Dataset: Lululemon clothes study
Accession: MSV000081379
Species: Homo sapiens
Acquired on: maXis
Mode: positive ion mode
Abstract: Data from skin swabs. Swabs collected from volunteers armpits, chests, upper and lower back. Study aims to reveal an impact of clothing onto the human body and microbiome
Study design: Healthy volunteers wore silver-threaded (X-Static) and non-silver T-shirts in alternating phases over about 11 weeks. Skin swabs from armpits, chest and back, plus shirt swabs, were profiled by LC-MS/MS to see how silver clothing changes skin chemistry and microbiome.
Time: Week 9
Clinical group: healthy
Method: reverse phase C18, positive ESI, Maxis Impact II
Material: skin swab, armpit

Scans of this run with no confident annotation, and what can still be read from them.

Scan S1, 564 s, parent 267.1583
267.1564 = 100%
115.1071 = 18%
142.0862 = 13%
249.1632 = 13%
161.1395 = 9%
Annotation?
Tentative composition C15H23O4+. This scan alone may not settle the call.

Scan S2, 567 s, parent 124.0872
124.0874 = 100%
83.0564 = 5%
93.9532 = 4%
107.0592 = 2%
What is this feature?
Composition C6H10N3+; not identified further. This scan alone may not settle the call.

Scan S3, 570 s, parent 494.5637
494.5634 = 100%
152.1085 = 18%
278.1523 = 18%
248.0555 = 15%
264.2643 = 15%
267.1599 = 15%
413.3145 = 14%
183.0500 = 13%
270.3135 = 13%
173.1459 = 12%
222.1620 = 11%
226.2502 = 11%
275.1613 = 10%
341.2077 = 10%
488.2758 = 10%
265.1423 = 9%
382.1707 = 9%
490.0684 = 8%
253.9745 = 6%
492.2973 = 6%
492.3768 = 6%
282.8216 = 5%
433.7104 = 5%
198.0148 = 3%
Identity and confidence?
Tentative composition C34H72N+. This scan alone may not settle the call. Much of the strong signal is not assigned to this ion.

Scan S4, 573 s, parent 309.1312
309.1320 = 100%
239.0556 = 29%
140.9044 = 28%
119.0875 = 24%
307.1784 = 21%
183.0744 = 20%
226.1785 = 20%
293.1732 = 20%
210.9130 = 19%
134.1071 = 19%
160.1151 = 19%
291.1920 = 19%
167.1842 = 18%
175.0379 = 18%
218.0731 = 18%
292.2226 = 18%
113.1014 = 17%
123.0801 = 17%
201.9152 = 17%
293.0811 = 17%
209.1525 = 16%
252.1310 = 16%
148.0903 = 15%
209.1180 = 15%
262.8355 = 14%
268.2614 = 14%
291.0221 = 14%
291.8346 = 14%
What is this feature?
Composition C14H22NaO6+; not identified further. This ion alone may not settle the call. Much of the strong signal is not assigned to this ion.

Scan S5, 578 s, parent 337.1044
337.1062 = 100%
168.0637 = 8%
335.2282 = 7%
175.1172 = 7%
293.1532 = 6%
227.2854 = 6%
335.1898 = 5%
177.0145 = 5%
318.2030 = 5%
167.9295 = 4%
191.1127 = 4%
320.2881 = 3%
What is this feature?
Tentative composition C18H18NaO5+. This ion alone may not settle the call.

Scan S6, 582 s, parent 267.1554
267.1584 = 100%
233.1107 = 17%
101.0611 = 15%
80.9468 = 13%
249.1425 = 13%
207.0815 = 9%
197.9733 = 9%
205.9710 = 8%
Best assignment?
Tentative composition C13H24NaO4+. This scan alone may not settle the call.

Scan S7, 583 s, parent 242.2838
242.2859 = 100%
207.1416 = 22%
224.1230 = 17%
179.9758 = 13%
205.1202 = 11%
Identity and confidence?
Tentative composition C16H36N+.

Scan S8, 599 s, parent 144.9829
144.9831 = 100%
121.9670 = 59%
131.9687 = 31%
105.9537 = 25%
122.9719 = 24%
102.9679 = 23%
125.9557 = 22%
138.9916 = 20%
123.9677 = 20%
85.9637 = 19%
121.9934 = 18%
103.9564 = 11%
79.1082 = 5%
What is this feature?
Tentative composition C5H2N2NaS+. Much of the strong signal is not assigned to this ion.

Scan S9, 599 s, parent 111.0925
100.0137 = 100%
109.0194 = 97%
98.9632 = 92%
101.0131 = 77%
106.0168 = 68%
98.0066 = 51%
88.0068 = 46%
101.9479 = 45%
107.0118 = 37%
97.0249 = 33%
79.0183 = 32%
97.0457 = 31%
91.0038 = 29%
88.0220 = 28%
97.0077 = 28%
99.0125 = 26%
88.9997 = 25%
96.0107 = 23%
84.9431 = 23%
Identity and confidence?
Tentative composition C6H11N2+. This scan alone may not settle the call. Much of the strong signal is not assigned to this ion.

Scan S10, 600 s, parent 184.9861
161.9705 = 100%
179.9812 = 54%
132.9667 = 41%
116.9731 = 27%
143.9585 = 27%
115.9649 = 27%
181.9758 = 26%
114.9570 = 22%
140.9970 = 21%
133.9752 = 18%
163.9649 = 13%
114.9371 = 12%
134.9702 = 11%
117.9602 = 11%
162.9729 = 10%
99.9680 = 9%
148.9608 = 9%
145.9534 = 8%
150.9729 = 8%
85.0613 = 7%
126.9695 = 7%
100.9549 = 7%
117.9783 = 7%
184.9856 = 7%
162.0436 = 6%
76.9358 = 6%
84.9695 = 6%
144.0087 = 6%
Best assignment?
Reads as inorganic or metal-containing ion.
